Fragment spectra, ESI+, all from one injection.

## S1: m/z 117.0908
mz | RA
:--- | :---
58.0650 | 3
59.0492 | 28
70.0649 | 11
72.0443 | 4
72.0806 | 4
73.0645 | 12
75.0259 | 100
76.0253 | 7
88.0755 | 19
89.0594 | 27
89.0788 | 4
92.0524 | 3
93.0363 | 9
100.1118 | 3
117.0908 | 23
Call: Neutral losses: C2H4 to 89.0594. Fragments with one fitting formula: 89.0594 C4H9O2+, 88.0755 C4H10NO+, 73.0645 C4H9O+, 70.0649 C4H8N+, 59.0492 C3H7O+. Often a marker: 89.0594 (polyethylene glycol unit); isomers are possible. Formula: undetermined. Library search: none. Observed at 514 s.

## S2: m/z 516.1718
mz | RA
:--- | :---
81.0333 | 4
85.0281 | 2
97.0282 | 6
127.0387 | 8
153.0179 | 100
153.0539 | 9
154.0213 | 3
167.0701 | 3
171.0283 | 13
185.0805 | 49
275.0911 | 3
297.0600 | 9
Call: Tentatively COc1cc(OC2OC(COC(=O)c3cc(O)c(O)c(O)c3)C(O)C(O)C2O)cc(OC)c1OC or a related isomer (C22H26O13, [M+NH4]+). Class: Organooxygen compounds. Observed at 514 s.
Chance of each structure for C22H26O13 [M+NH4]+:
  COc1cc(OC2OC(COC(=O)c3cc(O)c(O)c(O)c3)C(O)C(O)C2O)cc(OC)c1OC, p=39%
  COc1cc(OC)c(OC2OC(COC(=O)c3cc(O)c(O)c(O)c3)C(O)C(O)C2O)c(OC)c1, p=7%
  none of these, p=54%

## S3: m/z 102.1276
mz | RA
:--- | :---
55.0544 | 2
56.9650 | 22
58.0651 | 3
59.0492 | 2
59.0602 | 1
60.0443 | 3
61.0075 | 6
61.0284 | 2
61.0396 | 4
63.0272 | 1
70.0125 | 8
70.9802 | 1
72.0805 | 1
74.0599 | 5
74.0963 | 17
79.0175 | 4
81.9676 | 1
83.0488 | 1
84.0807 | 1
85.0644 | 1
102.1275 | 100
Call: Neutral losses: C2H4 to 74.0963. Composition C6H16N+; not identified further. Observed at 514 s.

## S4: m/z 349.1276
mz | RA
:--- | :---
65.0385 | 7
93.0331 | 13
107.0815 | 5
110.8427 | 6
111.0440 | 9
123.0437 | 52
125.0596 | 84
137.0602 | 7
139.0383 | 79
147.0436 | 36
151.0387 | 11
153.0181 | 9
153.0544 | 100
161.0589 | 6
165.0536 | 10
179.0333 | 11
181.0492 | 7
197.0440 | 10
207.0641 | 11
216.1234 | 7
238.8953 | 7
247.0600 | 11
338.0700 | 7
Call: C18H21O7+; most likely C18H20O7 as [M+H]+. No structure assigned. Observed at 515 s.

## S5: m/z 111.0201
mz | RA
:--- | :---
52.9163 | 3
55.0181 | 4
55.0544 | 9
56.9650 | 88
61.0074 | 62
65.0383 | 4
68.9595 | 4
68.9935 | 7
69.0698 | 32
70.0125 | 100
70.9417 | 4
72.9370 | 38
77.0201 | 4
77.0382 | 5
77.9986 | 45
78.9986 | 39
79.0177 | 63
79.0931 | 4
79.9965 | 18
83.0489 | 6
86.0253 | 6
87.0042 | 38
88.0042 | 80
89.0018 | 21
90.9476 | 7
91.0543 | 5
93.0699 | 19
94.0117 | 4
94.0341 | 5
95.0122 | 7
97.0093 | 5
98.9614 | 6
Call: Formula: undetermined. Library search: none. Observed at 515 s.

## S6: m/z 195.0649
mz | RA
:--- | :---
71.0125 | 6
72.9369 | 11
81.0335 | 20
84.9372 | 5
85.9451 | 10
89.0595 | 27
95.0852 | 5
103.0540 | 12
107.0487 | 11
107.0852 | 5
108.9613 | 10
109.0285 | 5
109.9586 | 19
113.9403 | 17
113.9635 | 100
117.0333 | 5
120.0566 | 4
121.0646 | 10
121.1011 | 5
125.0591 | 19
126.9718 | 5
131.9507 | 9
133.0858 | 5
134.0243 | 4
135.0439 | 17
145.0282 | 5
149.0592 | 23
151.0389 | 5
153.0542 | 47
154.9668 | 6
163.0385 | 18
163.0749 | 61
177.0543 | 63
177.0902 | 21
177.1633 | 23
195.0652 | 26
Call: Neutral losses: H2O to 177.0543, CH4O to 163.0385, C2H2O to 153.0542, CH2O2 to 149.0592. C10H11O4+; most likely C10H10O4 as [M+H]+. No structure assigned. Observed at 516 s.

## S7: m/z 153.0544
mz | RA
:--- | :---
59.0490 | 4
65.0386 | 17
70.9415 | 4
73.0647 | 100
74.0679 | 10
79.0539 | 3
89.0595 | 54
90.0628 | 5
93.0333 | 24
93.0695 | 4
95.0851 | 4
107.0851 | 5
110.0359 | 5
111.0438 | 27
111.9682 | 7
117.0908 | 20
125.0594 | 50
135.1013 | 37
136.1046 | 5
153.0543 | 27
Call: Neutral losses: CO to 125.0594, C2H2O to 111.0438, C2H4O2 to 93.0333. Composition C8H9O3+; not identified further. Possibly formed in the source. Observed at 519 s.

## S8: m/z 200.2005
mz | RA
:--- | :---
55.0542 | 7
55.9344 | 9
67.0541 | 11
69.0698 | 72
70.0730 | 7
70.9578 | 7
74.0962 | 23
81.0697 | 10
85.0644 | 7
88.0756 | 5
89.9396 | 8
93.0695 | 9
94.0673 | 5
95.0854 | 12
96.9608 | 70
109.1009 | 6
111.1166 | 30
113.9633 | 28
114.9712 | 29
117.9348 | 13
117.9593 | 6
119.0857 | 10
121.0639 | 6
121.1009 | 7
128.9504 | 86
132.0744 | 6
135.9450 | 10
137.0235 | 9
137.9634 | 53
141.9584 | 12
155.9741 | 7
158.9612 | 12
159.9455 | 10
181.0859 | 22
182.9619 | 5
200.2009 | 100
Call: Ion formula probably C12H26NO+. A better scan would help confirm this. Some main peaks are unassigned, so the spectrum may be mixed. Observed at 520 s.

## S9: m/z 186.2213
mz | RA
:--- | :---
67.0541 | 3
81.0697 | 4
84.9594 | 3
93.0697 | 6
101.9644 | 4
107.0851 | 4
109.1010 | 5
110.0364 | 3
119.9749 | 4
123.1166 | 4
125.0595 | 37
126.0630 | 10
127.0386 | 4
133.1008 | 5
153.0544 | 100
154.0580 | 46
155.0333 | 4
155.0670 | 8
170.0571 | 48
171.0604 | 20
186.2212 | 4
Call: Ion formula probably C12H28N+. Some main peaks are unassigned, so the spectrum may be mixed. Observed at 521 s.

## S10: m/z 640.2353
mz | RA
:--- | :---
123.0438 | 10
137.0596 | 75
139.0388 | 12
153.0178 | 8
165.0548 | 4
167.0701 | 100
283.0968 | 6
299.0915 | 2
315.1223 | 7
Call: Fragments with one fitting formula: 139.0388 C7H7O3+, 123.0438 C7H7O2+. Formula candidates: C28H38N3O14+ (98% of fragment height). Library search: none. Observed at 521 s.

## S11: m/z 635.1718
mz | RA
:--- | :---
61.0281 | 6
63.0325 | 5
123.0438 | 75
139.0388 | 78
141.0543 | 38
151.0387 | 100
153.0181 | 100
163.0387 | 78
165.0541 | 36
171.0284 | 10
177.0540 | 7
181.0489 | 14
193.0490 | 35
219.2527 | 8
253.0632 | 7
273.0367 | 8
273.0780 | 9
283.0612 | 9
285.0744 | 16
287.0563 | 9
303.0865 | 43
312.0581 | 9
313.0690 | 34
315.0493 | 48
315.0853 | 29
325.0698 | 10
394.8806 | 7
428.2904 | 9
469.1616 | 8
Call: Fragments with one fitting formula: 141.0543 C7H9O3+, 139.0388 C7H7O3+, 123.0438 C7H7O2+, 61.0281 C2H5O2+. Formula candidates: C28H31N2O15+ (100% of fragment height). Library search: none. Observed at 523 s.

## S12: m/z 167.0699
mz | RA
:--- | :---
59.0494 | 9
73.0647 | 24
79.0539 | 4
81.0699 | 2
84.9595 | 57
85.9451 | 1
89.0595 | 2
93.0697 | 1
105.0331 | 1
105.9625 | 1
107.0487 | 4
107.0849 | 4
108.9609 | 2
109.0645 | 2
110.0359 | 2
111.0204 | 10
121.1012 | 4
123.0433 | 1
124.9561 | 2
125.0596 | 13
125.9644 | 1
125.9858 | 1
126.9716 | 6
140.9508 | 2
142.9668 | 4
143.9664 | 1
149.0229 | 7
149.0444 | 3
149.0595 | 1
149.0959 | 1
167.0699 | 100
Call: Neutral losses: C2H2O to 125.0596. C9H11O3+; most likely C9H10O3 as [M+H]+. No structure assigned. Observed at 523 s.

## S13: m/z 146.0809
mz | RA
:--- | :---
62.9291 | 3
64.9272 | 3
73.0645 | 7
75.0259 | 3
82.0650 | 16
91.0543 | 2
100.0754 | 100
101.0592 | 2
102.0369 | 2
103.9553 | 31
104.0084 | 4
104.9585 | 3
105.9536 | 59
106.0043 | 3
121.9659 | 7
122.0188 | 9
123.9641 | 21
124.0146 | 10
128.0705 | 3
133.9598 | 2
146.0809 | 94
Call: Neutral losses: CH2O2 to 100.0754, CH2O2 + H2O to 82.0650. C6H12NO3+; most likely C6H11NO3 as [M+H]+. No structure assigned. Observed at 524 s.

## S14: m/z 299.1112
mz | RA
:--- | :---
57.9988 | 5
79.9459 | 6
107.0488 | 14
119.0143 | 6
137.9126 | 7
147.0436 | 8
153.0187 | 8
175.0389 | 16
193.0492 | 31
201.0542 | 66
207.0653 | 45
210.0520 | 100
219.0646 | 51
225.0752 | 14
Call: Fragment formulas: 219.0646 C12H11O4+, 207.0653 C11H11O4+, 201.0542 C12H9O3+, 193.0492 C10H9O4+. C14H19O7+; most likely C14H18O7 as [M+H]+. No structure assigned. Observed at 525 s.
Chance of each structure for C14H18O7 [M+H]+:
  COc1cc(C=CC(=O)O)cc(OC)c1OCC(O)CO (in silico), p=5%
  COc1cc(C=CC(=O)O)cc(OC)c1OC(CO)CO (in silico), p=5%
  none of these, p=90%

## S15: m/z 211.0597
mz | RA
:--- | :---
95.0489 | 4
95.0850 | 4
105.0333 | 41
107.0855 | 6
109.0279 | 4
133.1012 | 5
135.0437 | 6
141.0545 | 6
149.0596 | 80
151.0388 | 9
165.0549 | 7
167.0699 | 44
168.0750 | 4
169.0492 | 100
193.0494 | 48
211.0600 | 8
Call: Neutral losses: H2O to 193.0494, C2H2O to 169.0492, CO2 to 167.0699. Tentatively Hydroxyferulic acid, COc1cc(C=CC(=O)O)cc(O)c1O or a related isomer (C10H10O5, [M+H]+). Class: Cinnamic acids and derivatives. Observed at 526 s.
Chance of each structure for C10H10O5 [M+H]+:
  Hydroxyferulic acid, COc1cc(C=CC(=O)O)cc(O)c1O, p=48%
  none of these, p=52%

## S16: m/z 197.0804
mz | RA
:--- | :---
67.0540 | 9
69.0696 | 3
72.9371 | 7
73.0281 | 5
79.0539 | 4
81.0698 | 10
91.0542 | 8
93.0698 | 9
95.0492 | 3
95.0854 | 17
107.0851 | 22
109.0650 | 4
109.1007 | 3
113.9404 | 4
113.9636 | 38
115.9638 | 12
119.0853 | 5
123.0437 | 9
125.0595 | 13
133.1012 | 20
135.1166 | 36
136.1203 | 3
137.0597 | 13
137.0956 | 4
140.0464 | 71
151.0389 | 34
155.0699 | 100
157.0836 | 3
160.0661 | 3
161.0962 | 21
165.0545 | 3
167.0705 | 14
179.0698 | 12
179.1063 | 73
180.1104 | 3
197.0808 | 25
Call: Neutral losses: CH2O to 167.0705, C2H2O to 155.0699, C2H6O to 151.0389, C2H4O2 to 137.0597. C10H13O4+; most likely C10H12O4 as [M+H]+. No structure assigned. Observed at 527 s.

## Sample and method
Organisms in the study include: Aspergillaceae sp., Meruliaceae sp.
Mass spectrometer: Q Exactive Plus
Run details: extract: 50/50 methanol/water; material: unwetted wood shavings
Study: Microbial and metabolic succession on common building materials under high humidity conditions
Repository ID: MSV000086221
